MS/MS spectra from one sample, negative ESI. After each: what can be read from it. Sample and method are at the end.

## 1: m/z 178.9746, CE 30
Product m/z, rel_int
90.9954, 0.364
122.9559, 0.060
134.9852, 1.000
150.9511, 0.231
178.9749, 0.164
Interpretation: Neutral losses: CO2 to 134.9852. Candidate ion formulas, none certain: C5H4ClO5- (56% of fragment height). The first would be C5H5ClO5 as [M-H]-. Assuming C5H4ClO5-: assigned ions: 134.9852 C4H4ClO3-, 90.9954 C3H4ClO-.

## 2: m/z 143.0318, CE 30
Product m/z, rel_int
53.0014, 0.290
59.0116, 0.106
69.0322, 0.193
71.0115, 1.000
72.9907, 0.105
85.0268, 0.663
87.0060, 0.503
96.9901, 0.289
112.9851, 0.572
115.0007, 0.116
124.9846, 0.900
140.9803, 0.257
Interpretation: The ion at 71.0115 would be the monomer if this is a proton-bound dimer. Neutral losses: C2H4 to 115.0007, C2H6O to 96.9901, C2H2O3 to 69.0322.

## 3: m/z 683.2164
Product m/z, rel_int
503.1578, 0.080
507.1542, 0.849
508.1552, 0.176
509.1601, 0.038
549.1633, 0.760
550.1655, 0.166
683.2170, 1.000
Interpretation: Ion formula probably C31H39O17-. This scan alone may not settle the call.

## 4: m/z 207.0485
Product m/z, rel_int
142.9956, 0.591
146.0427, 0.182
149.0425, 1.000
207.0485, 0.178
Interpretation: Candidate ion formulas, none certain: C11H11O2S- (71% of fragment height).

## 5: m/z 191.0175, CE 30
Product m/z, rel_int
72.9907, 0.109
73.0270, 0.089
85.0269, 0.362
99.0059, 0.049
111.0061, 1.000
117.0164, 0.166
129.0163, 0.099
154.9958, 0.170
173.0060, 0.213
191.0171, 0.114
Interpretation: Neutral losses: H2O to 173.0060, 2 H2O to 154.9958, C2H2O3 to 117.0164.

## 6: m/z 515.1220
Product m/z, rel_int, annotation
133.0116, 0.389, 
154.9957, 0.057, 
173.0071, 1.000, C6H5O6-
174.0092, 0.053, 
Interpretation: Ion formula probably C18H27O17-. (p = 0.59).
Candidates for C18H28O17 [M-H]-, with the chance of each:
O=C(O)CC(O)(CC(=O)OCC1OC(OC2(CO)OC(CO)C(O)C2O)C(O)C(O)C1O)C(=O)O: 0.22
O=C(O)CC(O)(CC(=O)OCC1(OC2OC(CO)C(O)C(O)C2O)OC(CO)C(O)C1O)C(=O)O: 0.08
O=CC(OC(=O)C(O)(CC(=O)O)CC(=O)OCC(=O)C(O)C(O)C(O)CO)C(O)C(O)C(O)CO: 0.08
O=C(O)CC(O)(CC(=O)OC1C(O)C(CO)OC1(CO)OC1OC(CO)C(O)C(O)C1O)C(=O)O: 0.04
O=C(O)CC(O)(CC(=O)OC1C(O)C(CO)OC(OC2OC(CO)C(O)C(O)C2O)C1O)C(=O)O: 0.04
other: 0.54

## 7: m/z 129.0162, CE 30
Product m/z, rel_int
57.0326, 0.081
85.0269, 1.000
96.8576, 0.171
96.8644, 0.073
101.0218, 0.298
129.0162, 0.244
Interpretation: Neutral losses: CO to 101.0218, CO2 to 85.0269.

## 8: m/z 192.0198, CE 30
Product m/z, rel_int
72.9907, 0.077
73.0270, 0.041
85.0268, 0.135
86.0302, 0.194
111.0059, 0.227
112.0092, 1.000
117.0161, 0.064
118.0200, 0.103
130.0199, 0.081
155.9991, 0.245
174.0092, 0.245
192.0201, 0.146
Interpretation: Neutral losses: H2O to 174.0092, C2H2O3 to 118.0200.
